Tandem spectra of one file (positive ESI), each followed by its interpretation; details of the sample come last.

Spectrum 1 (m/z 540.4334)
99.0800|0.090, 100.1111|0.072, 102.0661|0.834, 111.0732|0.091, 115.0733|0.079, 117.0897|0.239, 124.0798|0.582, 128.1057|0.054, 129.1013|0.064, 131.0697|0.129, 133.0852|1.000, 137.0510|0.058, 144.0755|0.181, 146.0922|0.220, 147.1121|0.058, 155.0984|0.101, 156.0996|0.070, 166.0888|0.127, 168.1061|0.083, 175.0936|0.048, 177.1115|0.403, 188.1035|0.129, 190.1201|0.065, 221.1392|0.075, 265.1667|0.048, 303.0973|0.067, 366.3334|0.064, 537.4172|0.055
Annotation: Best ion formula, uncertain: C30H58N3O5+. This scan alone may not settle the call. Eluted at 10.0 min.
Fragment ions: 99.0800 = C6H11O+ | 100.1111 = C6H14N+ | 102.0661 = C3H8N3O+ | 117.0897 = C6H13O2+ | 128.1057 = C7H14NO+ | 131.0697 = C6H11O3+ | 144.0755 = C5H10N3O2+ | 146.0922 = C5H12N3O2+ | 147.1121 = C6H15N2O2+ | 156.0996 = C8H14NO2+ | 190.1201 = C12H16NO+ | 265.1667 = C18H21N2+ | 366.3334 = C23H44NO2+

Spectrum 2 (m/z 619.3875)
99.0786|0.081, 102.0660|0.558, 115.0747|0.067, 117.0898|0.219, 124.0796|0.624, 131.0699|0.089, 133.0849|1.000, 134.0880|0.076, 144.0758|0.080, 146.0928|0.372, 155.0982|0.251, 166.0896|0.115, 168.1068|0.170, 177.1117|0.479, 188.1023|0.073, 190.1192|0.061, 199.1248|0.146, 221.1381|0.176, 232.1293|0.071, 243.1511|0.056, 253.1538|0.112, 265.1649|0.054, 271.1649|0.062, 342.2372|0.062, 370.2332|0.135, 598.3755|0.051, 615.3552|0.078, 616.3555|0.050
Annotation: Best ion formula, uncertain: C28H59O14+. Eluted at 10.2 min.
Fragment ions: 99.0786 = C6H11O+ | 115.0747 = C6H11O2+ | 117.0898 = C6H13O2+ | 131.0699 = C6H11O3+ | 133.0849 = C6H13O3+ | 177.1117 = C8H17O4+ | 221.1381 = C10H21O5+ | 265.1649 = C12H25O6+ | 271.1649 = C18H23O2+

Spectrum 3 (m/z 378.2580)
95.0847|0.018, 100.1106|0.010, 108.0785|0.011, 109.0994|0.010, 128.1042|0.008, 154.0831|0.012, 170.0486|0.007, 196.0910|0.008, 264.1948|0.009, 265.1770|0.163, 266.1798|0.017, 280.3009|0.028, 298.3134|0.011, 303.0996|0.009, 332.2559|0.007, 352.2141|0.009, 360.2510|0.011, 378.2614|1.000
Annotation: Ion C20H37NNaO4+, likely [M+Na]+ of C20H37NO4; structure open. This ion alone may not settle the call. Eluted at 10.3 min.
Fragment ions: 95.0847 = C7H11+ | 100.1106 = C6H14N+ | 154.0831 = C6H13NNaO2+ | 196.0910 = C8H15NNaO3+ | 332.2559 = C19H35NNaO2+ (loss of CH2O2) | 360.2510 = C20H35NNaO3+ (loss of H2O) | 378.2614 = C20H37NNaO4+ (precursor)

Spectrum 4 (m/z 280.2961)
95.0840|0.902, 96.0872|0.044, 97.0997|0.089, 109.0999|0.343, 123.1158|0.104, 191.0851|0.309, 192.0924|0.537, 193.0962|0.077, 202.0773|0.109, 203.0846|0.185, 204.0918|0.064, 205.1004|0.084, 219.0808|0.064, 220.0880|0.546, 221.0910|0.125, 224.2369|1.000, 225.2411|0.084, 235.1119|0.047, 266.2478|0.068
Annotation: Ion C19H38N+, likely [M+H]+ of C19H37N; structure open. This scan alone may not settle the call. Eluted at 10.3 min.
Fragment ions: 95.0840 = C7H11+ | 97.0997 = C7H13+ | 109.0999 = C8H13+ | 123.1158 = C9H15+ | 224.2369 = C15H30N+ (loss of C4H8)

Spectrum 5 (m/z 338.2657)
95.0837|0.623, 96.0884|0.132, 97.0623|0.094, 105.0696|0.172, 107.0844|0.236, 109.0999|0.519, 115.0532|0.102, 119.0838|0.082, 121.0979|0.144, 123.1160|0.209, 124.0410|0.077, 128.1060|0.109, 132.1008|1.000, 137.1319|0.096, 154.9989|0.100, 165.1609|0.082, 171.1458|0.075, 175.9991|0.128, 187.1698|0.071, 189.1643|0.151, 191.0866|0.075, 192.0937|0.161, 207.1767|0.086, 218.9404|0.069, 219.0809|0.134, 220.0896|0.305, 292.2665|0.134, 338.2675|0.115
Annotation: Best ion formula, uncertain: C20H36NO3+. Eluted at 10.3 min.
Fragment ions: 95.0837 = C7H11+ | 97.0623 = C6H9O+ | 105.0696 = C8H9+ | 107.0844 = C8H11+ | 109.0999 = C8H13+ | 115.0532 = C9H7+ | 119.0838 = C9H11+ | 123.1160 = C9H15+ | 128.1060 = C7H14NO+ | 132.1008 = C6H14NO2+ | 137.1319 = C10H17+ | 165.1609 = C12H21+ | 187.1698 = C11H23O2+ | 189.1643 = C14H21+ | 338.2675 = C20H36NO3+ (precursor)

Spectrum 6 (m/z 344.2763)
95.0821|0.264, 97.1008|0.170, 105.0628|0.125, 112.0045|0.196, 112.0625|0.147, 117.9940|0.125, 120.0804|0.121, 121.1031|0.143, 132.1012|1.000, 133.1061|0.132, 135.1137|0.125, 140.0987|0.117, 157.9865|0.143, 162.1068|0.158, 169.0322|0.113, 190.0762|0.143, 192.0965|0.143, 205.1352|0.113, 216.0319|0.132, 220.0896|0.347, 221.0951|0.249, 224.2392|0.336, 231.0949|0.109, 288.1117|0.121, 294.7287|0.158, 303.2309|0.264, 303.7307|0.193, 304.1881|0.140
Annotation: Best ion formula, uncertain: C19H38NO4+. Some main peaks are unassigned, so the spectrum may be mixed. Eluted at 10.3 min.

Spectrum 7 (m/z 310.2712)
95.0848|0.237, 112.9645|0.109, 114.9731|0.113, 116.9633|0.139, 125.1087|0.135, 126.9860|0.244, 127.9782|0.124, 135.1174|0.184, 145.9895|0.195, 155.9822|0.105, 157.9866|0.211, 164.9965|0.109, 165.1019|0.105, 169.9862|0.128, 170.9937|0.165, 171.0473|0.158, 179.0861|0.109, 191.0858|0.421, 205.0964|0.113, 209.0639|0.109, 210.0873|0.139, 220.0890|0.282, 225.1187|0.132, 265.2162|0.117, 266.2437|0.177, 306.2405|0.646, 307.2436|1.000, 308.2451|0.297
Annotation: Best ion formula, uncertain: C19H36NO2+. Some main peaks are unassigned, so the spectrum may be mixed. Eluted at 10.3 min.

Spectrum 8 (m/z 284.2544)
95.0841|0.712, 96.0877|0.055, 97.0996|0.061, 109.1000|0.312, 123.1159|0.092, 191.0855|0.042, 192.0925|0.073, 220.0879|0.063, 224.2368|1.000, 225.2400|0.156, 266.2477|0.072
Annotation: Best ion formula, uncertain: C17H34NO2+. This scan alone may not settle the call. Eluted at 10.3 min.
Fragment ions: 95.0841 = C7H11+ | 97.0996 = C7H13+ | 109.1000 = C8H13+ | 123.1159 = C9H15+ | 224.2368 = C15H30N+ (loss of C2H4O2) | 266.2477 = C17H32NO+ (loss of H2O)

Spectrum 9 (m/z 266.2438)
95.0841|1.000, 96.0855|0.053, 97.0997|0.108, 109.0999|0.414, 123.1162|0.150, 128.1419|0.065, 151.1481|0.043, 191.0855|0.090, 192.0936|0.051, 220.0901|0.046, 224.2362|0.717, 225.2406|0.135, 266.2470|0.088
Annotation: Ion formula C17H32NO+; adduct and structure open. This scan alone may not settle the call. Eluted at 10.3 min.
Fragment ions: 95.0841 = C7H11+ | 97.0997 = C7H13+ | 109.0999 = C8H13+ | 123.1162 = C9H15+ | 128.1419 = C8H18N+ | 151.1481 = C11H19+ | 224.2362 = C15H30N+ (loss of C2H2O) | 266.2470 = C17H32NO+ (precursor)

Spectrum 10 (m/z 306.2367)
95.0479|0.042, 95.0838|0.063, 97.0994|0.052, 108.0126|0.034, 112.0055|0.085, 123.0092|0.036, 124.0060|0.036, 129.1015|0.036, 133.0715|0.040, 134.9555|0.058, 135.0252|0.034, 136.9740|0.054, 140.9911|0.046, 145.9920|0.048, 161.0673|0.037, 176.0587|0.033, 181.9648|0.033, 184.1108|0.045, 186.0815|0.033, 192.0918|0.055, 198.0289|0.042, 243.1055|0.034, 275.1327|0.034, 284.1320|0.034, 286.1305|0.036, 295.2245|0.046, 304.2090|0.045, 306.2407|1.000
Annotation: Best ion formula, uncertain: C17H33NNaO2+. This ion alone may not settle the call. Eluted at 10.4 min.

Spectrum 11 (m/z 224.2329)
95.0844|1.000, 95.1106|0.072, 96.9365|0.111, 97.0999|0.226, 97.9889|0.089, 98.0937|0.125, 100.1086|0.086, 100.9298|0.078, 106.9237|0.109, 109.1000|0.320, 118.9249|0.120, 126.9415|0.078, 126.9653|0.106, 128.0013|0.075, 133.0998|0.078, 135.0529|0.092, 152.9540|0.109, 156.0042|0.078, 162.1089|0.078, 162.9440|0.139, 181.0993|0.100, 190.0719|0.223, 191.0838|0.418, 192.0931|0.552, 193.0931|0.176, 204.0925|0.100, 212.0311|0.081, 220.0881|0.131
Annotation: Best ion formula, uncertain: C15H30N+. This scan alone may not settle the call. Some main peaks are unassigned, so the spectrum may be mixed. Eluted at 10.4 min.

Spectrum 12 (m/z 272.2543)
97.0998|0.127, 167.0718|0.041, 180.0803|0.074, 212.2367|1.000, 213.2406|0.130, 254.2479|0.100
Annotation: Best ion formula, uncertain: C16H34NO2+. This ion alone may not settle the call. Eluted at 10.4 min.
Fragment ions: 97.0998 = C7H13+ | 212.2367 = C14H30N+ (loss of C2H4O2) | 254.2479 = C16H32NO+ (loss of H2O)

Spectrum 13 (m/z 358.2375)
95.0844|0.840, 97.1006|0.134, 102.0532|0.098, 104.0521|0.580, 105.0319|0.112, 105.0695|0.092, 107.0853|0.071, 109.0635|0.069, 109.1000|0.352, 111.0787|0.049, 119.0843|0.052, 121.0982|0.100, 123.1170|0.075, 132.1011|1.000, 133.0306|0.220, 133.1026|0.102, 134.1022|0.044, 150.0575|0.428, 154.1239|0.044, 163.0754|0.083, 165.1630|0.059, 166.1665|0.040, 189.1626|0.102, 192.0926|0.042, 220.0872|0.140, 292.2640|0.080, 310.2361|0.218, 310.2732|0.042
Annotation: Best ion formula, uncertain: C19H36NO3S+. Eluted at 10.5 min.
Fragment ions: 95.0844 = C7H11+ | 97.1006 = C7H13+ | 102.0532 = C4H8NO2+ | 104.0521 = C4H10NS+ | 105.0319 = C7H5O+ | 105.0695 = C8H9+ | 107.0853 = C8H11+ | 109.0635 = C7H9O+ | 109.1000 = C8H13+ | 111.0787 = C7H11O+ | 119.0843 = C9H11+ | 123.1170 = C9H15+ | 132.1011 = C6H14NO2+ | 133.0306 = C5H9O2S+ | 150.0575 = C5H12NO2S+ | 163.0754 = C10H11O2+ | 165.1630 = C12H21+ | 189.1626 = C14H21+ | 292.2640 = C19H34NO+ (loss of H2O2S) | 310.2361 = C18H32NO3+ (loss of CH4S) | 310.2732 = C19H36NO2+ (loss of OS)

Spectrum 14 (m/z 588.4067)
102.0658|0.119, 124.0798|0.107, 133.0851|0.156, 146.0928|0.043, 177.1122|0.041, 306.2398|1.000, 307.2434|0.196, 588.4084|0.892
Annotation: Ion C30H55N5NaO5+, likely [M+Na]+ of C30H55N5O5; structure open. Class: Carboxylic acids and derivatives. This ion alone may not settle the call. Eluted at 10.5 min.
Fragment ions: 102.0658 = C3H8N3O+ | 588.4084 = C30H55N5NaO5+ (precursor)

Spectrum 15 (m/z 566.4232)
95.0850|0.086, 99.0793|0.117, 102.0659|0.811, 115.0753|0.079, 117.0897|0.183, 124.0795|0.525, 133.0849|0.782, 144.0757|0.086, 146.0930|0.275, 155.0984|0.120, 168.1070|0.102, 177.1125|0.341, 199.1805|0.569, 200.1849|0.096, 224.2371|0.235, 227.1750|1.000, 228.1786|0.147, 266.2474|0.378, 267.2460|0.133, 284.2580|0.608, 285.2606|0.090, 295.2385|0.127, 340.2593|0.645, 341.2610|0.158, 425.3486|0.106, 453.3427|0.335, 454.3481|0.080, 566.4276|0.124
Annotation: Tentatively Viscumamide, CCC(C)C1NC(=O)C(CC(C)C)NC(=O)C(C(C)CC)NC(=O)C(CC(C)C)NC(=O)C(CC(C)C)NC1=O or a related isomer (C30H55N5O5, [M+H]+). Class: Carboxylic acids and derivatives. Eluted at 10.6 min.
Structure candidates for C30H55N5O5 [M+H]+, most likely first: CC(C)CC1NC(=O)C(CC(C)C)NC(=O)C(CC(C)C)NC(=O)C(CC(C)C)NC(=O)C(CC(C)C)NC1=O: 7% | Viscumamide, CCC(C)C1NC(=O)C(CC(C)C)NC(=O)C(C(C)CC)NC(=O)C(CC(C)C)NC(=O)C(CC(C)C)NC1=O: 3% | something else: 90%
Fragment ions: 95.0850 = C7H11+ | 99.0793 = C6H11O+ | 102.0659 = C3H8N3O+ | 115.0753 = C6H11O2+ | 117.0897 = C6H13O2+ | 144.0757 = C5H10N3O2+ | 199.1805 = C11H23N2O+ | 224.2371 = C15H30N+ | 227.1750 = C12H23N2O2+ | 266.2474 = C17H32NO+ | 284.2580 = C17H34NO2+ | 340.2593 = C18H34N3O3+ | 566.4276 = C30H56N5O5+ (precursor)

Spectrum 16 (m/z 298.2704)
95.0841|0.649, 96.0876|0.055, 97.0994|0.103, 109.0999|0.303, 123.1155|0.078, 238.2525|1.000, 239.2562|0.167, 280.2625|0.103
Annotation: Ion C18H36NO2+, likely [M+H]+ of C18H35NO2; structure open. Eluted at 10.8 min.
Structure candidates for C18H35NO2 [M+H]+, most likely first: CC(=O)NCCCCCCCC=CCCCCCCCO (in silico): 12% | C=CCCCCCCCCCCCC(O)C(C)NC(C)=O (in silico): 3% | something else: 85%
Fragment ions: 95.0841 = C7H11+ | 97.0994 = C7H13+ | 109.0999 = C8H13+ | 123.1155 = C9H15+ | 238.2525 = C16H32N+ (loss of C2H4O2) | 280.2625 = C18H34NO+ (loss of H2O)

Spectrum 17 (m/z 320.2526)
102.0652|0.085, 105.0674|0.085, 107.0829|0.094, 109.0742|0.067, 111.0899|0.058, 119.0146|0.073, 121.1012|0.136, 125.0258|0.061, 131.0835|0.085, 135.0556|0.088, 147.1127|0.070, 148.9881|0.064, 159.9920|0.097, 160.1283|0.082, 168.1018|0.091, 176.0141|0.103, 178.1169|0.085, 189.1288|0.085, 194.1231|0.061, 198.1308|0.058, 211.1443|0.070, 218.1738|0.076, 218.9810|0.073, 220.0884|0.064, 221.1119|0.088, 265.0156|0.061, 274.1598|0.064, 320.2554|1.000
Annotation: Best ion formula, uncertain: C20H34NO2+. This scan alone may not settle the call. Eluted at 10.8 min.

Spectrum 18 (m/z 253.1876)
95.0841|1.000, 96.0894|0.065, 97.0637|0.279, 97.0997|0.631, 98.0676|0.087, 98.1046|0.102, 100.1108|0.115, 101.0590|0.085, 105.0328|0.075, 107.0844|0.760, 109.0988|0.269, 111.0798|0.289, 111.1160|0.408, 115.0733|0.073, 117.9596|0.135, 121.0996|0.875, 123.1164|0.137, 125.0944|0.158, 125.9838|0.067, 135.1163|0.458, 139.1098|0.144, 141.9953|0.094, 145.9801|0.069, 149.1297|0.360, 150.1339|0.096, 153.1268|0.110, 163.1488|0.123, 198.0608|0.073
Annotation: Low-mass fragments fit 111.1160 C8H15+, 100.1108 C6H14N+, 97.0997 C7H13+. Candidate ion formulas, none certain: C14H25N2O2+ 0.22. Eluted at 10.9 min.

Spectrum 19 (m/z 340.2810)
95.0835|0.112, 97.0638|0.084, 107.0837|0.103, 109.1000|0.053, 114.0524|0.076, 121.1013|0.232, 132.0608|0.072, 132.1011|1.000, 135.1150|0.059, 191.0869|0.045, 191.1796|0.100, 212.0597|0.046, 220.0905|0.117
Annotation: Tentatively the lipid FA 14:1 amide of leucine (C20H37NO3, [M+H]+). Eluted at 11.0 min.
Fragment ions: 95.0835 = C7H11+ | 97.0638 = C6H9O+ | 107.0837 = C8H11+ | 109.1000 = C8H13+ | 114.0524 = C5H8NO2+ | 121.1013 = C9H13+ | 132.1011 = C6H14NO2+ | 135.1150 = C10H15+ | 191.1796 = C14H23+

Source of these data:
Organism: Photorhabdus or Xenorhabdus
Instrument: impact
Preparation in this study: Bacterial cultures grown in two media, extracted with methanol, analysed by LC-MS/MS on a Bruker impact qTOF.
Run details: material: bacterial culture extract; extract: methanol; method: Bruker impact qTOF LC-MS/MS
Study: PhotoXeno Thai screen
Tags: Thailand, Bacteria, Xenorhabdus, Photorhabdus
